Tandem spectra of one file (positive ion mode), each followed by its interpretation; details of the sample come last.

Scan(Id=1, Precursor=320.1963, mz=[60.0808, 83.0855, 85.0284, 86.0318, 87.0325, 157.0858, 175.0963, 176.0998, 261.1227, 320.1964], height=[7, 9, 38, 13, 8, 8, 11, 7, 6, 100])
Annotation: Precursor loses C3H9N to 261.1227. By mass alone: 157.0858 C8H13O3+, 85.0284 C4H5O2+, 83.0855 C6H11+, 60.0808 C3H10N+. Energy setting: 30.

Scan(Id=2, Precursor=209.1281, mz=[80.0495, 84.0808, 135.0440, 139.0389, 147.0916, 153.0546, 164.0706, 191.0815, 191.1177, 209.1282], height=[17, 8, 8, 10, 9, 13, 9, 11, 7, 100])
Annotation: Precursor loses H2O to 191.1177, C2H7N to 164.0706. Main product ions: 164.0706 C9H10NO2+, 147.0916 C9H11N2+, 84.0808 C5H10N+, 80.0495 C5H6N+. Best ion formula, uncertain: C11H17N2O2+. (p = 0.78). Energy setting: 30.

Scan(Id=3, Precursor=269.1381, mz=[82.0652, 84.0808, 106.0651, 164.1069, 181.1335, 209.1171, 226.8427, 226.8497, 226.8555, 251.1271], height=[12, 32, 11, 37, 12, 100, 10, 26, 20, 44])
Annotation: Precursor loses H2O to 251.1271, C2H4O2 to 209.1171. By mass alone: 164.1069 C10H14NO+, 106.0651 C7H8N+, 84.0808 C5H10N+, 82.0652 C5H8N+. Energy setting: 30.
